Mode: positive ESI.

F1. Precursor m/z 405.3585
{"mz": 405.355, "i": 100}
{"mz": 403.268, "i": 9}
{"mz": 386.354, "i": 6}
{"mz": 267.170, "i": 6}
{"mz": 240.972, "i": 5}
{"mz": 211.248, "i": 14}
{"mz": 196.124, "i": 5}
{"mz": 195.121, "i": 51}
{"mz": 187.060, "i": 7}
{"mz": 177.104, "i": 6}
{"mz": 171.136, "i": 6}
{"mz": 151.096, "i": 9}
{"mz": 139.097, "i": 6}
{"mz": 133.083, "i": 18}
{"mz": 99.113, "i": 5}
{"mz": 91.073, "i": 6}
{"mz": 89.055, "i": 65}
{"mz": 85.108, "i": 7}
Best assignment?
The ion is C23H49O5+. A better scan would help confirm this. Observed at 5.5 min.

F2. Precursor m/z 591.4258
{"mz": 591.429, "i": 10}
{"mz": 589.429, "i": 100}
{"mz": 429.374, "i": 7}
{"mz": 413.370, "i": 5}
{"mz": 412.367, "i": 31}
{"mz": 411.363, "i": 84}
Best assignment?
C35H59O7+; most likely C35H58O7 as [M+H]+. No structure assigned. Estimated probability 0.93. Observed at 5.3 min.
Candidates for C35H58O7 [M+H]+, with the chance of each: CCC(CCC(C)C1CCC2C3C(=O)C=C4CC(OC5OC(CO)C(O)C(O)C5O)CCC4(C)C3CCC12C)C(C)C, p=0.47 | not listed, p=0.53
Peak formulas, by exact mass: 591.429 precursor | 429.374 C29H49O2+ | 411.363 C29H47O+

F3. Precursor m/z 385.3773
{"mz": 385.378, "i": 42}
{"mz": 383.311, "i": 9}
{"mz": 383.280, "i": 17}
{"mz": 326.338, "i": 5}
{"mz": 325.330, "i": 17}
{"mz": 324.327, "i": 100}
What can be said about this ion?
C23H49N2O2+; most likely C23H48N2O2 as [M+H]+. No structure assigned. Estimated probability 0.72. Observed at 5.4 min.
Candidates for C23H48N2O2 [M+H]+, with the chance of each: N,N-dimethyl-3-(octadecanoylamino)propan-1-amine oxide, CCCCCCCCCCCCCCCCCC(=O)NCCC[N+](C)(C)[O-], p=0.49 | not listed, p=0.51
Peak formulas, by exact mass: 385.378 precursor | 326.338 C21H44NO+ loss of C2H5NO | 324.327 C21H42NO+ loss of C2H7NO

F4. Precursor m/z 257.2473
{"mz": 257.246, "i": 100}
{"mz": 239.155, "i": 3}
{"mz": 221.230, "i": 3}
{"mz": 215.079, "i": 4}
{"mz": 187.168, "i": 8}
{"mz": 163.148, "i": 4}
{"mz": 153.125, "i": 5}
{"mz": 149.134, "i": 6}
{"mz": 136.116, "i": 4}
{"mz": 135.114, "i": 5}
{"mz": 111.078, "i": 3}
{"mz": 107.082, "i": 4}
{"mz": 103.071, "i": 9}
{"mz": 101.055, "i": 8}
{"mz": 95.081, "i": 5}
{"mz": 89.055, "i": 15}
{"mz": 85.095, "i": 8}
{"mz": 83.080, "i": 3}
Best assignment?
Ion formula probably C16H33O2+. Observed at 5.4 min.

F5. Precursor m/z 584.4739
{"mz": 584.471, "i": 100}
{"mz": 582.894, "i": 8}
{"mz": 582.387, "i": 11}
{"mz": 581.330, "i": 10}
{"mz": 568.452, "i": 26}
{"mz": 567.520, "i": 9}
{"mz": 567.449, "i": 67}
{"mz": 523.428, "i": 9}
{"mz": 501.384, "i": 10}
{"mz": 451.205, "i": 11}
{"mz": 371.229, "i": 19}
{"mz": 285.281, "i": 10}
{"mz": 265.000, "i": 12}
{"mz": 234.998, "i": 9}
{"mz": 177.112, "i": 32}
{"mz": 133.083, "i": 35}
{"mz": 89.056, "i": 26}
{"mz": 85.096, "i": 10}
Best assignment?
[M+NH4]+ of C30H62O9; probably CCCCCCCCCCCCCCOCCOCCOCCOCCOCCOCCOCCOCCO or a near isomer. Observed at 5.3 min.

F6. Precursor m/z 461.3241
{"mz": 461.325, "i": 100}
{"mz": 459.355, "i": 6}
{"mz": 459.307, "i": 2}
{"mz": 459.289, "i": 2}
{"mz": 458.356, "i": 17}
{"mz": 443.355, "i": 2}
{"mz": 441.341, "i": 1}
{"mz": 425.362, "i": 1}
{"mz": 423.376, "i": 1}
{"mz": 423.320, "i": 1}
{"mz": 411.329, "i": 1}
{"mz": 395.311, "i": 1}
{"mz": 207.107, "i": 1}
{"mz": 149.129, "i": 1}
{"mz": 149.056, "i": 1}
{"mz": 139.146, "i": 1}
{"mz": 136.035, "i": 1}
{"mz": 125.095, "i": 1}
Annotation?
Ion formula probably C28H45O5+. A better scan would help confirm this. Observed at 5.3 min.

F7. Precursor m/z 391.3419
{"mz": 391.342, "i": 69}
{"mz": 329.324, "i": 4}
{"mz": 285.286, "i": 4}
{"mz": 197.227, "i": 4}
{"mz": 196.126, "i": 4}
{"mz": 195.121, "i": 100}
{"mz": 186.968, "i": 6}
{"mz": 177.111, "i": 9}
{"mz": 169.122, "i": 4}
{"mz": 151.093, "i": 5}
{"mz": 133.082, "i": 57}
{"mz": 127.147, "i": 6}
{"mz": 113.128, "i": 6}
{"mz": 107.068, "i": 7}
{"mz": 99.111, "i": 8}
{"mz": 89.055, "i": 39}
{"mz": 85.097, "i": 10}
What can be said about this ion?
Ion formula probably C22H47O5+. A better scan would help confirm this. Observed at 5.3 min.

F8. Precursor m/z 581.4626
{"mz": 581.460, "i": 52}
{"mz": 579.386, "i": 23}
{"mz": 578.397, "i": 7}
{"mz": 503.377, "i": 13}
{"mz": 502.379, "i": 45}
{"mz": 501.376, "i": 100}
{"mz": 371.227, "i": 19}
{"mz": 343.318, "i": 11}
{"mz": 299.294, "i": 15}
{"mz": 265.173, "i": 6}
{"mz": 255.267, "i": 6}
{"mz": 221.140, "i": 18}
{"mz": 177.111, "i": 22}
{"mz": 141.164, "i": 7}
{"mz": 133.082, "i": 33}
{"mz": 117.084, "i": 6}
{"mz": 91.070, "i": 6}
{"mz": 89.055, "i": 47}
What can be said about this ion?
C31H65O9+; most likely C31H64O9 as [M+H]+. No structure assigned. Estimated probability 0.79. Observed at 5.5 min.
Candidates for C31H64O9 [M+H]+, with the chance of each: CCCCCCCCCCCCCCCOCCOCCOCCOCCOCCOCCOCCOCCO, p=0.31 | not listed, p=0.69
Peak formulas, by exact mass: 581.460 precursor | 501.376 C28H53O7+ loss of C3H12O2 | 371.227 C16H35O9+ | 343.318 C21H43O3+ | 299.294 C19H39O2+ | 255.267 C17H35O+ | 141.164 C10H21+

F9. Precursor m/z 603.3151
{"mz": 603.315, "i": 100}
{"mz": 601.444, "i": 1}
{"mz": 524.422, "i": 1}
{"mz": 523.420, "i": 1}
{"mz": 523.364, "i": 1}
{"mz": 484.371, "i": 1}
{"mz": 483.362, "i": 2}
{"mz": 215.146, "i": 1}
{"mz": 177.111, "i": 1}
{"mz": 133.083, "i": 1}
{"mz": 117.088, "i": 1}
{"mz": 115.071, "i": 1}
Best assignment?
Ion formula probably C28H51NaO10P+. What was isolated is the M+2 isotope of that ion. Observed at 5.5 min.

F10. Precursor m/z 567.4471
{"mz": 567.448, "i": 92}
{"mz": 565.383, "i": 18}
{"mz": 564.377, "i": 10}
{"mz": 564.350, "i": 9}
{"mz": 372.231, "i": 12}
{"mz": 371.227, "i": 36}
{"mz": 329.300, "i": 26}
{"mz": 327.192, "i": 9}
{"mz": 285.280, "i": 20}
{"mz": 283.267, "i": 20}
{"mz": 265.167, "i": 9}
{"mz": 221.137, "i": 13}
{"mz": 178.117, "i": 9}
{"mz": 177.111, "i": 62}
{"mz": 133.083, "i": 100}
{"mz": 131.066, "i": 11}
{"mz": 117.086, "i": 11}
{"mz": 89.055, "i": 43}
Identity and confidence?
The ion is C30H63O9+. A better scan would help confirm this. Observed at 5.3 min.

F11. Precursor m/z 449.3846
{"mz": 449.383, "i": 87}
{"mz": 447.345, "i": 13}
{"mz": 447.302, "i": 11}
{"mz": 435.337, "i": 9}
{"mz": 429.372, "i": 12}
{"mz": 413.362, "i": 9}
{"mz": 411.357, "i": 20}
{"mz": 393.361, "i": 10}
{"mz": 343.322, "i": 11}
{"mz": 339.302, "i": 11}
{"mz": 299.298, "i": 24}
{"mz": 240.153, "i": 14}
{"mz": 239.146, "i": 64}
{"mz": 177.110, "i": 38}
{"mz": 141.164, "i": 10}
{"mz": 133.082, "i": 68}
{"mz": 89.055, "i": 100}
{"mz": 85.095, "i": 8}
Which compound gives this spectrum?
Ion formula probably C25H53O6+. A better scan would help confirm this. Observed at 5.5 min.

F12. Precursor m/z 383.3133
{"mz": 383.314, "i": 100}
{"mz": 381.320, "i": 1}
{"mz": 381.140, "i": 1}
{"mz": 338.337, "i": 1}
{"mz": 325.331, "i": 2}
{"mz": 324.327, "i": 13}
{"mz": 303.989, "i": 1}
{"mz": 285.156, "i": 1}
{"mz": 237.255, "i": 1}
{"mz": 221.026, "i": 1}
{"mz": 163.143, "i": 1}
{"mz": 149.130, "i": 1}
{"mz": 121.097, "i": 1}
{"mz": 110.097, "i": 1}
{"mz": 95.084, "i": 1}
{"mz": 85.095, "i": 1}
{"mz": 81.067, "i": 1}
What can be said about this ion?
The ion is C21H44NaO4+. Another ion of the same compound would help confirm this. Observed at 5.5 min.

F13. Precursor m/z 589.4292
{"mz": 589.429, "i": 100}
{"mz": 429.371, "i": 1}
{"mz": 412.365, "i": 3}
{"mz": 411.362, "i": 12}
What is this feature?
C30H62NaO9+; most likely C30H62O9 as [M+Na]+. No structure assigned. Another ion of the same compound would help confirm this. Estimated probability 0.74. Observed at 5.3 min.

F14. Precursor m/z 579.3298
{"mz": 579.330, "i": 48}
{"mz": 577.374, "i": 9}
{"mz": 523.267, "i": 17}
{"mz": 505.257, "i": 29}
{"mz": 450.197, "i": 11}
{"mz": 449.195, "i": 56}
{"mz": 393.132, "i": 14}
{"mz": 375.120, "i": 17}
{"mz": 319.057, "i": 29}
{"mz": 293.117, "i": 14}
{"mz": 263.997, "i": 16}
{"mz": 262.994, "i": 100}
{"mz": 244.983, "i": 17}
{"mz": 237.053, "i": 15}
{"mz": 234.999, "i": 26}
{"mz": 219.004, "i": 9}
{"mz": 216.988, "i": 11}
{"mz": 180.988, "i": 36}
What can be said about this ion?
Ion formula probably C28H52O10P+. Estimated probability 0.67. Observed at 5.3 min.
Peak formulas, by exact mass: 579.330 precursor | 523.267 C24H44O10P+ loss of C4H8 | 505.257 C24H42O9P+ loss of C4H10O | 449.195 C20H34O9P+ | 393.132 C16H26O9P+ | 293.117 C19H17O3+ | 244.983 C8H6O7P+ | 216.988 C7H6O6P+ | 180.988 C4H6O6P+

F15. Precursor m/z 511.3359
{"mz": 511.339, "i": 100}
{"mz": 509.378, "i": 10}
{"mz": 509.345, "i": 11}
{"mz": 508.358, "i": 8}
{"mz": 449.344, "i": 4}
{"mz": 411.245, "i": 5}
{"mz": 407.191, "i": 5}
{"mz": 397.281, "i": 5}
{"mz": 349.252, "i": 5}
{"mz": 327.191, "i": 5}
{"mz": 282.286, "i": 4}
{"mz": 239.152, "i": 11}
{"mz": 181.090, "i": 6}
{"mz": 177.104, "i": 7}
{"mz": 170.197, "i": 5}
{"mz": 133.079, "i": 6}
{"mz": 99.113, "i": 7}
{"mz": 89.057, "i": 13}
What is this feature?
Ion formula probably C30H48NaO5+. Another ion of the same compound would help confirm this. Observed at 5.4 min.

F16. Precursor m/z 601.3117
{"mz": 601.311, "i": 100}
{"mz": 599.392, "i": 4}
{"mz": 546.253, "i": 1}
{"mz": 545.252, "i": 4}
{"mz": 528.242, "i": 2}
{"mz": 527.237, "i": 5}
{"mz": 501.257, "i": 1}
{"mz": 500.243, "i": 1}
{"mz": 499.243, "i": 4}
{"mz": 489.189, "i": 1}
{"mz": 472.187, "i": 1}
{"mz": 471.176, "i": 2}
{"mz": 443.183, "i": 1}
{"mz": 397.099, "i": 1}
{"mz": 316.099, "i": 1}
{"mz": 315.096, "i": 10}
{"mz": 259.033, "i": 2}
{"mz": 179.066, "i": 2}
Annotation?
C28H51NaO10P+; most likely C28H51O10P as [M+Na]+. No structure assigned. A better scan would help confirm this. Estimated probability 0.78. Observed at 5.3 min.
Peak formulas, by exact mass: 601.311 precursor | 527.237 C24H41NaO9P+ loss of C4H10O | 489.189 C20H35NaO10P+ | 471.176 C20H33NaO9P+ | 179.066 C8H12NaO3+

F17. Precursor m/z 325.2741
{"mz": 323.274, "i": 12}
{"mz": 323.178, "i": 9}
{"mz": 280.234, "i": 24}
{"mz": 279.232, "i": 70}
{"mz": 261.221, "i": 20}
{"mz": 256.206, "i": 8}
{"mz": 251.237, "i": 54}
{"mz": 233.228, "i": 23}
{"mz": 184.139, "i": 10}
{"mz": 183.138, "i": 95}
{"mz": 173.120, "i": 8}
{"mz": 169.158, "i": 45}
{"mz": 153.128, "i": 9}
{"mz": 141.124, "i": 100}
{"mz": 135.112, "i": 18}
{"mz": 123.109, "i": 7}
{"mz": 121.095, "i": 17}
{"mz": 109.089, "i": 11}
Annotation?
The ion is C20H37O3+. Estimated probability 0.94. Observed at 5.4 min.
Peak formulas, by exact mass: 279.232 C18H31O2+ loss of C2H6O | 261.221 C18H29O+ loss of C2H8O2 | 251.237 C17H31O+ loss of C3H6O2 | 183.138 C11H19O2+ | 169.158 C11H21O+ | 153.128 C10H17O+

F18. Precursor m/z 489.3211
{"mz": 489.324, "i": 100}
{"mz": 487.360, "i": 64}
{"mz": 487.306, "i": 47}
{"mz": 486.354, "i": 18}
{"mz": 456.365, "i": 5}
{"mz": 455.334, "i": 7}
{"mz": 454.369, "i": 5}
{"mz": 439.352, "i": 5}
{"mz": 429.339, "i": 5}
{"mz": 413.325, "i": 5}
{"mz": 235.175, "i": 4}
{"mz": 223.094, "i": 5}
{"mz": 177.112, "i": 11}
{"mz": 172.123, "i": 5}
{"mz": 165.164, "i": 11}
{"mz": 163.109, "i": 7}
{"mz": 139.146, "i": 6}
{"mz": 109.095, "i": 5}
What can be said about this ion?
Precursor loses H2S to 455.334. By mass alone: 165.164 C12H21+, 139.146 C10H19+. Observed at 5.4 min.

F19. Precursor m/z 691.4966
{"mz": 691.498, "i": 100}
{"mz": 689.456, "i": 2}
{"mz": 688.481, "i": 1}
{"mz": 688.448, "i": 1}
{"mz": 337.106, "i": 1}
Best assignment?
Ion formula probably C35H72NaO11+. Another ion of the same compound would help confirm this. Observed at 5.4 min.

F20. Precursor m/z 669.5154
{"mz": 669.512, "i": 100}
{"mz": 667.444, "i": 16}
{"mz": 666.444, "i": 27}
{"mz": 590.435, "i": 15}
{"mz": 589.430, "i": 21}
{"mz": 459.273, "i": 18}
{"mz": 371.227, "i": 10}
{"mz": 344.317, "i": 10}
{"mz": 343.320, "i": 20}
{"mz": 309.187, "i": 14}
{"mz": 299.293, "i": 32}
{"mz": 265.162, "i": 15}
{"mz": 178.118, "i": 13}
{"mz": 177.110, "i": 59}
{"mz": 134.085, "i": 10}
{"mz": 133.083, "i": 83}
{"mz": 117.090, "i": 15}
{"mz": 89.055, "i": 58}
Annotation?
Ion formula probably C35H73O11+. Observed at 5.4 min.

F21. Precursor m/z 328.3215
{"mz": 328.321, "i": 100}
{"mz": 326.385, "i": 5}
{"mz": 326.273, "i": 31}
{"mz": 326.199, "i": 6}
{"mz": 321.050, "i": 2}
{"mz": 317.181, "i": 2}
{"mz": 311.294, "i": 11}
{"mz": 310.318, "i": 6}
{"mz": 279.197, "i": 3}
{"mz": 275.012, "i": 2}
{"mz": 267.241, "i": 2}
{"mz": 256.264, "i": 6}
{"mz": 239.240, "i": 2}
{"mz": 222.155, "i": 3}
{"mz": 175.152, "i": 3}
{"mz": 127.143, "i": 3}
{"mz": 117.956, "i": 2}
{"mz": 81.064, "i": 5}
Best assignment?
Ion formula probably C20H42NO2+. Observed at 5.3 min.

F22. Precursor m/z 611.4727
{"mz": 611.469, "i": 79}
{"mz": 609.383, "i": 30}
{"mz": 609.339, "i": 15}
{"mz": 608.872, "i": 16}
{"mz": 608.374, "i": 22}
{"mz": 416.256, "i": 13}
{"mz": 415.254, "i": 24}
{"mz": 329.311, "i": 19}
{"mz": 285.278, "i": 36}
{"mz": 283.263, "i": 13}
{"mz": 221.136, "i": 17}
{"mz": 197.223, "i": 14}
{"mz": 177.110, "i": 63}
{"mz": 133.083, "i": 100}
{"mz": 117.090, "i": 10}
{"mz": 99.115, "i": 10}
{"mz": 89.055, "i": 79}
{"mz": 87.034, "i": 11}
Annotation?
Ion formula probably C32H67O10+. A better scan would help confirm this. Some main peaks are unassigned, so the spectrum may be mixed. Observed at 5.3 min.

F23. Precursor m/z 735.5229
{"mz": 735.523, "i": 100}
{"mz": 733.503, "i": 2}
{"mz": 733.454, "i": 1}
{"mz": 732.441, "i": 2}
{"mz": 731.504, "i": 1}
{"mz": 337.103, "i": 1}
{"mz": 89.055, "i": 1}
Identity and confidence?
Ion formula probably C37H76NaO12+. Another ion of the same compound would help confirm this. Observed at 5.4 min.

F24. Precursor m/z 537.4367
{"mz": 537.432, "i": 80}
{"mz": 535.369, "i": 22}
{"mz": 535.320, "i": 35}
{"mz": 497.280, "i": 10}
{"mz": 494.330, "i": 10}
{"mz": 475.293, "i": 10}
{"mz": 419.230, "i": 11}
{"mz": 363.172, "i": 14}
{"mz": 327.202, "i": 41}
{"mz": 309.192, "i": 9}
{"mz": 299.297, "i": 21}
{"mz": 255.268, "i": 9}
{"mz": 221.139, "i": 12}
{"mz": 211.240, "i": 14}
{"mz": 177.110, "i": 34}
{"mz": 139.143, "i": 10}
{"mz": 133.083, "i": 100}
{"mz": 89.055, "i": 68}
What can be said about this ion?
C29H61O8+; most likely C29H60O8 as [M+H]+. No structure assigned. Some main peaks are unassigned, so the spectrum may be mixed. Observed at 5.5 min.

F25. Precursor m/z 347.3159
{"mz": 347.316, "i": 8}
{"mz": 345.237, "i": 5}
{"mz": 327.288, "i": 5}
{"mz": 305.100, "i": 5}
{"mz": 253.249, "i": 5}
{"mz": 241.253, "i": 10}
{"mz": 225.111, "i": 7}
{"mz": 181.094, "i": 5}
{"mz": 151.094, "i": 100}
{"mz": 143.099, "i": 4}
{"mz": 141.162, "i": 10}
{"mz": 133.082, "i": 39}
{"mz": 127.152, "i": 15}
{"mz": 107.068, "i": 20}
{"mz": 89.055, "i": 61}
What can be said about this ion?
The ion is C20H43O4+. A better scan would help confirm this. Observed at 5.3 min.

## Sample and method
Source: Homo sapiens
MS platform: maXis
Clinical group: healthy
Material: skin
Study: DrugMetabolism
Keywords: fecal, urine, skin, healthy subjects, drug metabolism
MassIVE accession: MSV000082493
